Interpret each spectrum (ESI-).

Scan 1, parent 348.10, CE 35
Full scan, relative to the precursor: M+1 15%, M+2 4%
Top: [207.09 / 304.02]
[M-H]- of C16H19N3O4S; a weak lead is Ampicillin, CC1(C)SC2C(NC(=O)C(N)c3ccccc3)C(=O)N2C1C(=O)O or something close to it. This scan alone may not settle the call. Estimated probability 0.56. Eluted at 2628 s.
Chance of each structure for C16H19N3O4S [M-H]-: Ampicillin, CC1(C)SC2C(NC(=O)C(N)c3ccccc3)C(=O)N2C1C(=O)O: 56% | CC1(C)SC2CN(NC(=O)Cc3ccccc3)C(=O)N2C1C(=O)O: 6% | Penicillin T, CC1(C)SC2C(NC(=O)Cc3ccc(N)cc3)C(=O)N2C1C(=O)O: 6% | cephradine, CC1=C(C(=O)O)N2C(=O)C(NC(=O)C(N)C3=CCC=CC3)C2SC1: 4% | not listed: 28%

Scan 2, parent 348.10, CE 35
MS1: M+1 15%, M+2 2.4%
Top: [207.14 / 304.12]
Ion formula probably C16H18N3O4S-. This scan alone may not settle the call. Eluted at 2630 s.

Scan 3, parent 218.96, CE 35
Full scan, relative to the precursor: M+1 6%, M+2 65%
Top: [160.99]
Ion formula probably C8H5Cl2O3-. This scan alone may not settle the call. Eluted at 2632 s.

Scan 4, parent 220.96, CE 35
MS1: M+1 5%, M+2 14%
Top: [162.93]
Composition C8H5Cl2O3-; not identified further. What was isolated is the M+2 isotope of that ion. Eluted at 2631 s.

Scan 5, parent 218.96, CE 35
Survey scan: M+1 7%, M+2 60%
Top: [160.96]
[M-H]- of C8H6Cl2O3; best candidate, uncertain: 2,4-Dichlorophenoxyacetic acid, O=C(O)COc1ccc(Cl)cc1Cl. Estimated probability 0.56. Eluted at 2630 s.
Chance of each structure for C8H6Cl2O3 [M-H]-: 2,4-Dichlorophenoxyacetic acid, O=C(O)COc1ccc(Cl)cc1Cl: 56% | not listed: 44%

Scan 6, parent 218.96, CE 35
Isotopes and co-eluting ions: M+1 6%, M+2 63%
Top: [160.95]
Ion formula probably C8H5Cl2O3-. Eluted at 2628 s.

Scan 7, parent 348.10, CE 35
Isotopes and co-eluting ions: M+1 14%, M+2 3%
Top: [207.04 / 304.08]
[M-H]- of C16H19N3O4S; a weak lead is Ampicillin, CC1(C)SC2C(NC(=O)C(N)c3ccccc3)C(=O)N2C1C(=O)O or something close to it. This scan alone may not settle the call. Estimated probability 0.56. Eluted at 2632 s.
Chance of each structure for C16H19N3O4S [M-H]-: Ampicillin, CC1(C)SC2C(NC(=O)C(N)c3ccccc3)C(=O)N2C1C(=O)O: 56% | CC1(C)SC2CN(NC(=O)Cc3ccccc3)C(=O)N2C1C(=O)O: 6% | Penicillin T, CC1(C)SC2C(NC(=O)Cc3ccc(N)cc3)C(=O)N2C1C(=O)O: 6% | cephradine, CC1=C(C(=O)O)N2C(=O)C(NC(=O)C(N)C3=CCC=CC3)C2SC1: 4% | not listed: 28%

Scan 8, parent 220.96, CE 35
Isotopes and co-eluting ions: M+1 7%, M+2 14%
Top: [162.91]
Ion formula probably C8H5Cl2O3-. What was isolated is the M+2 isotope of that ion. Eluted at 2629 s.

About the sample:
Listed for the study as a whole: Jatropha curcas, blank sample
Mass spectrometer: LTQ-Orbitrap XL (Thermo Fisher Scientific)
Run details: tissue: fruit; organism: Jatropha curcas; dev stage: stage 1 (female flower-buds); isolate: KDRI2022_SE15_JC0001
Title: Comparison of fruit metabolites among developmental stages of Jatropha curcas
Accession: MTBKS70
